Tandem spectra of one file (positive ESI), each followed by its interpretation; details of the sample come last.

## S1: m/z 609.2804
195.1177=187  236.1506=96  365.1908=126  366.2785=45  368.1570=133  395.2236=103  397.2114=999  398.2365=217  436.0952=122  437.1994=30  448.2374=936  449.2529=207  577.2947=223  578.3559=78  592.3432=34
[M+H]+ of C33H40N2O9; a weak lead is Methoserpidine, COC(=O)C1C2CC3c4[nH]c5ccc(OC)cc5c4CCN3CC2CC(OC(=O)c2cc(OC)c(OC)c(OC)c2)C1OC or something close to it. Likely class: Corynanthean-type alkaloids. RT = 18.3 min CE 35.
Ranked candidates for C33H40N2O9 [M+H]+: Reserpine, COC(=O)C1C2CC3c4[nH]c5cc(OC)ccc5c4CCN3CC2CC(OC(=O)c2cc(OC)c(OC)c(OC)c2)C1OC: 30%; Methoserpidine, COC(=O)C1C2CC3c4[nH]c5ccc(OC)cc5c4CCN3CC2CC(OC(=O)c2cc(OC)c(OC)c(OC)c2)C1OC: 27%; COC(=O)C1=C(OC)C(OC(=O)c2cc(OC)c(OC)c(OC)c2)CC2CN3CCC4c5ccc(OC)cc5NC4C3CC12: 5%; none of these: 38%

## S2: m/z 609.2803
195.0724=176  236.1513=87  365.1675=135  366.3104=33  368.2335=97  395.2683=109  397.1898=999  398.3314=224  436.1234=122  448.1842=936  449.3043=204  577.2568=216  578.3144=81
Tentatively Reserpine, COC(=O)C1C2CC3c4[nH]c5cc(OC)ccc5c4CCN3CC2CC(OC(=O)c2cc(OC)c(OC)c(OC)c2)C1OC (C33H40N2O9, [M+H]+). This scan alone may not settle the call. RT = 18.2 min CE 35.
Ranked candidates for C33H40N2O9 [M+H]+: Reserpine, COC(=O)C1C2CC3c4[nH]c5cc(OC)ccc5c4CCN3CC2CC(OC(=O)c2cc(OC)c(OC)c(OC)c2)C1OC: 51%; Methoserpidine, COC(=O)C1C2CC3c4[nH]c5ccc(OC)cc5c4CCN3CC2CC(OC(=O)c2cc(OC)c(OC)c(OC)c2)C1OC: 18%; COC(=O)C1=C(OC)C(OC(=O)c2cc(OC)c(OC)c(OC)c2)CC2CN3CCC4c5ccc(OC)cc5NC4C3CC12: 4%; none of these: 27%

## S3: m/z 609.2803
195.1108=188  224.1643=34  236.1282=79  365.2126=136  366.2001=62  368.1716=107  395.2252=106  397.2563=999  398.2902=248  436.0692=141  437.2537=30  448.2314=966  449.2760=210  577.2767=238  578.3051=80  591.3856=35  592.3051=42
Best ion formula, uncertain: C33H41N2O9+. This scan alone may not settle the call. RT = 18.1 min CE 35.

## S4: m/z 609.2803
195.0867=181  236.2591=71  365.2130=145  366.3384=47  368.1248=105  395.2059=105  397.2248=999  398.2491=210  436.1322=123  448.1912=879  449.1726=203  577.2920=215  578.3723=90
Tentatively Reserpine, COC(=O)C1C2CC3c4[nH]c5cc(OC)ccc5c4CCN3CC2CC(OC(=O)c2cc(OC)c(OC)c(OC)c2)C1OC (C33H40N2O9, [M+H]+). This scan alone may not settle the call. RT = 18.5 min CE 35.
Ranked candidates for C33H40N2O9 [M+H]+: Reserpine, COC(=O)C1C2CC3c4[nH]c5cc(OC)ccc5c4CCN3CC2CC(OC(=O)c2cc(OC)c(OC)c(OC)c2)C1OC: 54%; Methoserpidine, COC(=O)C1C2CC3c4[nH]c5ccc(OC)cc5c4CCN3CC2CC(OC(=O)c2cc(OC)c(OC)c(OC)c2)C1OC: 19%; none of these: 27%

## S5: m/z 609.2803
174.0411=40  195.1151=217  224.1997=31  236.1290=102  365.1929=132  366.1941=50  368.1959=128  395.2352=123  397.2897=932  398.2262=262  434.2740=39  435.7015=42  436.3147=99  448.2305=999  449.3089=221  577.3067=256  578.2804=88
Tentatively Reserpine, COC(=O)C1C2CC3c4[nH]c5cc(OC)ccc5c4CCN3CC2CC(OC(=O)c2cc(OC)c(OC)c(OC)c2)C1OC (C33H40N2O9, [M+H]+). This scan alone may not settle the call. RT = 18.4 min CE 35.
Ranked candidates for C33H40N2O9 [M+H]+: Reserpine, COC(=O)C1C2CC3c4[nH]c5cc(OC)ccc5c4CCN3CC2CC(OC(=O)c2cc(OC)c(OC)c(OC)c2)C1OC: 52%; Methoserpidine, COC(=O)C1C2CC3c4[nH]c5ccc(OC)cc5c4CCN3CC2CC(OC(=O)c2cc(OC)c(OC)c(OC)c2)C1OC: 18%; none of these: 30%

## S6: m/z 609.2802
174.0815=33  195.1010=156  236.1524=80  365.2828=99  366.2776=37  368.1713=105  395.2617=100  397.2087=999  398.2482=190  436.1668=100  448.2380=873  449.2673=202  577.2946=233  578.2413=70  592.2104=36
Tentatively Reserpine, COC(=O)C1C2CC3c4[nH]c5cc(OC)ccc5c4CCN3CC2CC(OC(=O)c2cc(OC)c(OC)c(OC)c2)C1OC (C33H40N2O9, [M+H]+). Likely class: Corynanthean-type alkaloids. RT = 18.5 min CE 35.
Ranked candidates for C33H40N2O9 [M+H]+: Reserpine, COC(=O)C1C2CC3c4[nH]c5cc(OC)ccc5c4CCN3CC2CC(OC(=O)c2cc(OC)c(OC)c(OC)c2)C1OC: 56%; none of these: 44%

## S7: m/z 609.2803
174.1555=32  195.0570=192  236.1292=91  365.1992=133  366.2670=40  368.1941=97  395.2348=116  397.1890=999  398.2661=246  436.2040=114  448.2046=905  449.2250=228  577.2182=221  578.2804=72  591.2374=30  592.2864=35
Tentatively Reserpine, COC(=O)C1C2CC3c4[nH]c5cc(OC)ccc5c4CCN3CC2CC(OC(=O)c2cc(OC)c(OC)c(OC)c2)C1OC (C33H40N2O9, [M+H]+). RT = 17.9 min CE 35.
Ranked candidates for C33H40N2O9 [M+H]+: Reserpine, COC(=O)C1C2CC3c4[nH]c5cc(OC)ccc5c4CCN3CC2CC(OC(=O)c2cc(OC)c(OC)c(OC)c2)C1OC: 62%; Methoserpidine, COC(=O)C1C2CC3c4[nH]c5ccc(OC)cc5c4CCN3CC2CC(OC(=O)c2cc(OC)c(OC)c(OC)c2)C1OC: 5%; none of these: 33%

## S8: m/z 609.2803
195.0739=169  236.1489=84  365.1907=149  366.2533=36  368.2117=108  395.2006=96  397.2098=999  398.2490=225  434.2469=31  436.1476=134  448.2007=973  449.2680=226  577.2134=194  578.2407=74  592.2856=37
Likely Reserpine, COC(=O)C1C2CC3c4[nH]c5cc(OC)ccc5c4CCN3CC2CC(OC(=O)c2cc(OC)c(OC)c(OC)c2)C1OC (C33H40N2O9, [M+H]+). RT = 18.1 min CE 35.
Ranked candidates for C33H40N2O9 [M+H]+: Reserpine, COC(=O)C1C2CC3c4[nH]c5cc(OC)ccc5c4CCN3CC2CC(OC(=O)c2cc(OC)c(OC)c(OC)c2)C1OC: 71%; Methoserpidine, COC(=O)C1C2CC3c4[nH]c5ccc(OC)cc5c4CCN3CC2CC(OC(=O)c2cc(OC)c(OC)c(OC)c2)C1OC: 16%; COC(=O)C1C(OC)C(OC(=O)c2cc(OC)c(OC)c(OC)c2)CC2CCN3CCc4c([nH]c5cc(OC)ccc45)C3C21: 4%; none of these: 9%

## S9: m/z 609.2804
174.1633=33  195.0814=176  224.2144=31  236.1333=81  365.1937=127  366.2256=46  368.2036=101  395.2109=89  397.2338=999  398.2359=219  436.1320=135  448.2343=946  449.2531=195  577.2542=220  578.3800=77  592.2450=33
Tentatively Reserpine, COC(=O)C1C2CC3c4[nH]c5cc(OC)ccc5c4CCN3CC2CC(OC(=O)c2cc(OC)c(OC)c(OC)c2)C1OC (C33H40N2O9, [M+H]+). This scan alone may not settle the call. RT = 18.0 min CE 35.
Ranked candidates for C33H40N2O9 [M+H]+: Reserpine, COC(=O)C1C2CC3c4[nH]c5cc(OC)ccc5c4CCN3CC2CC(OC(=O)c2cc(OC)c(OC)c(OC)c2)C1OC: 69%; Methoserpidine, COC(=O)C1C2CC3c4[nH]c5ccc(OC)cc5c4CCN3CC2CC(OC(=O)c2cc(OC)c(OC)c(OC)c2)C1OC: 15%; none of these: 16%

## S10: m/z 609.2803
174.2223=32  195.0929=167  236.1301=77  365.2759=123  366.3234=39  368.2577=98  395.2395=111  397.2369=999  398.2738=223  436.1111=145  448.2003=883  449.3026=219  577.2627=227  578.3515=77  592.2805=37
Tentatively Reserpine, COC(=O)C1C2CC3c4[nH]c5cc(OC)ccc5c4CCN3CC2CC(OC(=O)c2cc(OC)c(OC)c(OC)c2)C1OC (C33H40N2O9, [M+H]+). RT = 18.3 min CE 35.
Ranked candidates for C33H40N2O9 [M+H]+: Reserpine, COC(=O)C1C2CC3c4[nH]c5cc(OC)ccc5c4CCN3CC2CC(OC(=O)c2cc(OC)c(OC)c(OC)c2)C1OC: 62%; Methoserpidine, COC(=O)C1C2CC3c4[nH]c5ccc(OC)cc5c4CCN3CC2CC(OC(=O)c2cc(OC)c(OC)c(OC)c2)C1OC: 7%; none of these: 31%

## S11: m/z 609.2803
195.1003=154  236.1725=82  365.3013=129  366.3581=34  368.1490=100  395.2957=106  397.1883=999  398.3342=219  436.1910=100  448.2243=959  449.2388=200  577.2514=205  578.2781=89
Likely Reserpine, COC(=O)C1C2CC3c4[nH]c5cc(OC)ccc5c4CCN3CC2CC(OC(=O)c2cc(OC)c(OC)c(OC)c2)C1OC or a close isomer (C33H40N2O9, [M+H]+). This scan alone may not settle the call. RT = 18.4 min CE 35.
Ranked candidates for C33H40N2O9 [M+H]+: Reserpine, COC(=O)C1C2CC3c4[nH]c5cc(OC)ccc5c4CCN3CC2CC(OC(=O)c2cc(OC)c(OC)c(OC)c2)C1OC: 40%; Methoserpidine, COC(=O)C1C2CC3c4[nH]c5ccc(OC)cc5c4CCN3CC2CC(OC(=O)c2cc(OC)c(OC)c(OC)c2)C1OC: 13%; none of these: 47%

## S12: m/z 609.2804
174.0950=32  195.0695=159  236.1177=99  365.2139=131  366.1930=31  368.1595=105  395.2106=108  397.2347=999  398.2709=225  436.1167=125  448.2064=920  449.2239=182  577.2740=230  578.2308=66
Tentatively Reserpine, COC(=O)C1C2CC3c4[nH]c5cc(OC)ccc5c4CCN3CC2CC(OC(=O)c2cc(OC)c(OC)c(OC)c2)C1OC (C33H40N2O9, [M+H]+). This scan alone may not settle the call. RT = 18.0 min CE 35.
Ranked candidates for C33H40N2O9 [M+H]+: Reserpine, COC(=O)C1C2CC3c4[nH]c5cc(OC)ccc5c4CCN3CC2CC(OC(=O)c2cc(OC)c(OC)c(OC)c2)C1OC: 66%; Methoserpidine, COC(=O)C1C2CC3c4[nH]c5ccc(OC)cc5c4CCN3CC2CC(OC(=O)c2cc(OC)c(OC)c(OC)c2)C1OC: 14%; COC(=O)C1C(OC)C(OC(=O)c2cc(OC)c(OC)c(OC)c2)CC2CCN3CCc4c([nH]c5cc(OC)ccc45)C3C21: 3%; none of these: 17%

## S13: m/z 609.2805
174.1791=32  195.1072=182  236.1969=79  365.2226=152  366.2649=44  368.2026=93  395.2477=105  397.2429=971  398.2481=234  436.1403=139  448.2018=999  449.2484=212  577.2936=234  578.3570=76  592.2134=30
Best ion formula, uncertain: C33H41N2O9+. This scan alone may not settle the call. RT = 18.2 min CE 35.

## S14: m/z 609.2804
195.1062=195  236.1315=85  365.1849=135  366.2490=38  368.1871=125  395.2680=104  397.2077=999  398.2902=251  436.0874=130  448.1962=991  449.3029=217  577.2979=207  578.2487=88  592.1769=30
Tentatively Reserpine, COC(=O)C1C2CC3c4[nH]c5cc(OC)ccc5c4CCN3CC2CC(OC(=O)c2cc(OC)c(OC)c(OC)c2)C1OC (C33H40N2O9, [M+H]+). RT = 18.7 min CE 35.
Ranked candidates for C33H40N2O9 [M+H]+: Reserpine, COC(=O)C1C2CC3c4[nH]c5cc(OC)ccc5c4CCN3CC2CC(OC(=O)c2cc(OC)c(OC)c(OC)c2)C1OC: 56%; Methoserpidine, COC(=O)C1C2CC3c4[nH]c5ccc(OC)cc5c4CCN3CC2CC(OC(=O)c2cc(OC)c(OC)c(OC)c2)C1OC: 24%; COC(=O)C1=C(OC)C(OC(=O)c2cc(OC)c(OC)c(OC)c2)CC2CN3CCC4c5ccc(OC)cc5NC4C3CC12: 4%; none of these: 16%

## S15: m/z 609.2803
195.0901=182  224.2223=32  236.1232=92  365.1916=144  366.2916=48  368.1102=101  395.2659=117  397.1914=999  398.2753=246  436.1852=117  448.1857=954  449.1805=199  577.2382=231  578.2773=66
Tentatively Reserpine, COC(=O)C1C2CC3c4[nH]c5cc(OC)ccc5c4CCN3CC2CC(OC(=O)c2cc(OC)c(OC)c(OC)c2)C1OC (C33H40N2O9, [M+H]+). This scan alone may not settle the call. RT = 18.3 min CE 35.
Ranked candidates for C33H40N2O9 [M+H]+: Reserpine, COC(=O)C1C2CC3c4[nH]c5cc(OC)ccc5c4CCN3CC2CC(OC(=O)c2cc(OC)c(OC)c(OC)c2)C1OC: 50%; Methoserpidine, COC(=O)C1C2CC3c4[nH]c5ccc(OC)cc5c4CCN3CC2CC(OC(=O)c2cc(OC)c(OC)c(OC)c2)C1OC: 9%; none of these: 41%

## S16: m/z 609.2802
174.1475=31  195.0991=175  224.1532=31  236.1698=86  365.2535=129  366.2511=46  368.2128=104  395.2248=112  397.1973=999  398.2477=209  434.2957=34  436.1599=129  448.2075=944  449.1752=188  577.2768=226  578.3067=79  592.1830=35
Tentatively Reserpine, COC(=O)C1C2CC3c4[nH]c5cc(OC)ccc5c4CCN3CC2CC(OC(=O)c2cc(OC)c(OC)c(OC)c2)C1OC (C33H40N2O9, [M+H]+). This scan alone may not settle the call. RT = 18.7 min CE 35.
Ranked candidates for C33H40N2O9 [M+H]+: Reserpine, COC(=O)C1C2CC3c4[nH]c5cc(OC)ccc5c4CCN3CC2CC(OC(=O)c2cc(OC)c(OC)c(OC)c2)C1OC: 52%; Methoserpidine, COC(=O)C1C2CC3c4[nH]c5ccc(OC)cc5c4CCN3CC2CC(OC(=O)c2cc(OC)c(OC)c(OC)c2)C1OC: 22%; COC(=O)C1=C(OC)C(OC(=O)c2cc(OC)c(OC)c(OC)c2)CC2CN3CCC4c5ccc(OC)cc5NC4C3CC12: 3%; none of these: 23%

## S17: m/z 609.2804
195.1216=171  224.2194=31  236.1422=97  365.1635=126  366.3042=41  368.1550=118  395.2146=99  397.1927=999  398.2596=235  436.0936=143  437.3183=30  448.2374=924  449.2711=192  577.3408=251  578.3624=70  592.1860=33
Tentatively Reserpine, COC(=O)C1C2CC3c4[nH]c5cc(OC)ccc5c4CCN3CC2CC(OC(=O)c2cc(OC)c(OC)c(OC)c2)C1OC (C33H40N2O9, [M+H]+). This scan alone may not settle the call. RT = 18.7 min CE 35.
Ranked candidates for C33H40N2O9 [M+H]+: Reserpine, COC(=O)C1C2CC3c4[nH]c5cc(OC)ccc5c4CCN3CC2CC(OC(=O)c2cc(OC)c(OC)c(OC)c2)C1OC: 52%; Methoserpidine, COC(=O)C1C2CC3c4[nH]c5ccc(OC)cc5c4CCN3CC2CC(OC(=O)c2cc(OC)c(OC)c(OC)c2)C1OC: 18%; none of these: 30%

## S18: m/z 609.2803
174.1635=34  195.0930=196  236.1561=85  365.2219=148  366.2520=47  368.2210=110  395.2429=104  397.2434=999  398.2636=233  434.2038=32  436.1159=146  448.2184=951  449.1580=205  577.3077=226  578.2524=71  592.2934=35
Ion C33H41N2O9+, likely [M+H]+ of C33H40N2O9; structure open. This scan alone may not settle the call. RT = 18.4 min CE 35.
Ranked candidates for C33H40N2O9 [M+H]+: Reserpine, COC(=O)C1C2CC3c4[nH]c5cc(OC)ccc5c4CCN3CC2CC(OC(=O)c2cc(OC)c(OC)c(OC)c2)C1OC: 23%; Methoserpidine, COC(=O)C1C2CC3c4[nH]c5ccc(OC)cc5c4CCN3CC2CC(OC(=O)c2cc(OC)c(OC)c(OC)c2)C1OC: 20%; COC(=O)C1=C(OC)C(OC(=O)c2cc(OC)c(OC)c(OC)c2)CC2CN3CCC4c5ccc(OC)cc5NC4C3CC12: 4%; none of these: 53%

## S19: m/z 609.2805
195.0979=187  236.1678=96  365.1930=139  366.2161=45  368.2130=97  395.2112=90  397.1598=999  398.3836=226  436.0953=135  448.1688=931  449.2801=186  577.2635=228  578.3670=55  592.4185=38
Best ion formula, uncertain: C33H41N2O9+. This scan alone may not settle the call. RT = 18.6 min CE 35.
Ranked candidates for C33H40N2O9 [M+H]+: Reserpine, COC(=O)C1C2CC3c4[nH]c5cc(OC)ccc5c4CCN3CC2CC(OC(=O)c2cc(OC)c(OC)c(OC)c2)C1OC: 23%; Methoserpidine, COC(=O)C1C2CC3c4[nH]c5ccc(OC)cc5c4CCN3CC2CC(OC(=O)c2cc(OC)c(OC)c(OC)c2)C1OC: 15%; COc1ccc2c3c([nH]c2c1)C1CC2C(CC(OC(=O)c4cc(OC)c(OC)c(OC)c4)C(OC)C2OC(C)=O)CN1CC3: 4%; none of these: 58%

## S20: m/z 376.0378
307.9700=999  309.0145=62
Reads as inorganic or metal-containing ion. This scan alone may not settle the call. RT = 17.9 min CE 35.

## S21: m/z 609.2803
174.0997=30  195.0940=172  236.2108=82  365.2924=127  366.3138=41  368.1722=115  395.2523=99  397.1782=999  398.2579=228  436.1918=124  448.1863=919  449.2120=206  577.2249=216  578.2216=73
Tentatively Reserpine, COC(=O)C1C2CC3c4[nH]c5cc(OC)ccc5c4CCN3CC2CC(OC(=O)c2cc(OC)c(OC)c(OC)c2)C1OC (C33H40N2O9, [M+H]+). This scan alone may not settle the call. RT = 18.2 min CE 35.
Ranked candidates for C33H40N2O9 [M+H]+: Reserpine, COC(=O)C1C2CC3c4[nH]c5cc(OC)ccc5c4CCN3CC2CC(OC(=O)c2cc(OC)c(OC)c(OC)c2)C1OC: 51%; Methoserpidine, COC(=O)C1C2CC3c4[nH]c5ccc(OC)cc5c4CCN3CC2CC(OC(=O)c2cc(OC)c(OC)c(OC)c2)C1OC: 18%; COC(=O)C1=C(OC)C(OC(=O)c2cc(OC)c(OC)c(OC)c2)CC2CN3CCC4c5ccc(OC)cc5NC4C3CC12: 4%; none of these: 27%

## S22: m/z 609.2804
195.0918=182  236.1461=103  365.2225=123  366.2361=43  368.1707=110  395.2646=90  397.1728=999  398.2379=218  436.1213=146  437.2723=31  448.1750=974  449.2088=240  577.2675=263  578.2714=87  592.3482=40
Tentatively Reserpine, COC(=O)C1C2CC3c4[nH]c5cc(OC)ccc5c4CCN3CC2CC(OC(=O)c2cc(OC)c(OC)c(OC)c2)C1OC (C33H40N2O9, [M+H]+). This scan alone may not settle the call. RT = 18.6 min CE 35.
Ranked candidates for C33H40N2O9 [M+H]+: Reserpine, COC(=O)C1C2CC3c4[nH]c5cc(OC)ccc5c4CCN3CC2CC(OC(=O)c2cc(OC)c(OC)c(OC)c2)C1OC: 51%; Methoserpidine, COC(=O)C1C2CC3c4[nH]c5ccc(OC)cc5c4CCN3CC2CC(OC(=O)c2cc(OC)c(OC)c(OC)c2)C1OC: 19%; none of these: 30%

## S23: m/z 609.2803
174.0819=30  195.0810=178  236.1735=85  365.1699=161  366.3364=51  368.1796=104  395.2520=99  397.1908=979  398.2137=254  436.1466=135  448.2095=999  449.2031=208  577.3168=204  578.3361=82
Tentatively Reserpine, COC(=O)C1C2CC3c4[nH]c5cc(OC)ccc5c4CCN3CC2CC(OC(=O)c2cc(OC)c(OC)c(OC)c2)C1OC (C33H40N2O9, [M+H]+). This scan alone may not settle the call. RT = 18.6 min CE 35.
Ranked candidates for C33H40N2O9 [M+H]+: Reserpine, COC(=O)C1C2CC3c4[nH]c5cc(OC)ccc5c4CCN3CC2CC(OC(=O)c2cc(OC)c(OC)c(OC)c2)C1OC: 52%; Methoserpidine, COC(=O)C1C2CC3c4[nH]c5ccc(OC)cc5c4CCN3CC2CC(OC(=O)c2cc(OC)c(OC)c(OC)c2)C1OC: 22%; COC(=O)C1=C(OC)C(OC(=O)c2cc(OC)c(OC)c(OC)c2)CC2CN3CCC4c5ccc(OC)cc5NC4C3CC12: 3%; none of these: 23%

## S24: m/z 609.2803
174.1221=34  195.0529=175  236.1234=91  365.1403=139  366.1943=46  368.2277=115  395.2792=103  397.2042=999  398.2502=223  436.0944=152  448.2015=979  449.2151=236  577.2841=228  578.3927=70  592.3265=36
Tentatively Reserpine, COC(=O)C1C2CC3c4[nH]c5cc(OC)ccc5c4CCN3CC2CC(OC(=O)c2cc(OC)c(OC)c(OC)c2)C1OC (C33H40N2O9, [M+H]+). Likely class: Corynanthean-type alkaloids. RT = 18.5 min CE 35.
Ranked candidates for C33H40N2O9 [M+H]+: Reserpine, COC(=O)C1C2CC3c4[nH]c5cc(OC)ccc5c4CCN3CC2CC(OC(=O)c2cc(OC)c(OC)c(OC)c2)C1OC: 56%; Methoserpidine, COC(=O)C1C2CC3c4[nH]c5ccc(OC)cc5c4CCN3CC2CC(OC(=O)c2cc(OC)c(OC)c(OC)c2)C1OC: 22%; none of these: 22%

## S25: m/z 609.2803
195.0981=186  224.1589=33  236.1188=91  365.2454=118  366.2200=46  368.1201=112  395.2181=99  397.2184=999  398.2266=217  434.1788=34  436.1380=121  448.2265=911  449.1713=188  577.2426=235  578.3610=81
Best ion formula, uncertain: C33H41N2O9+. Likely class: Corynanthean-type alkaloids. RT = 18.1 min CE 35.

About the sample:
Source given for the study: Cucurbita maxima
Acquired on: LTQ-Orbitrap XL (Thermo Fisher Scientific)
Sample metadata: isolate: KDRI2022_SE67_CM0001; tissue: fruit; organism: Cucurbita maxima; treatment: boiled
Study: LC-MS analysis of boiled squash
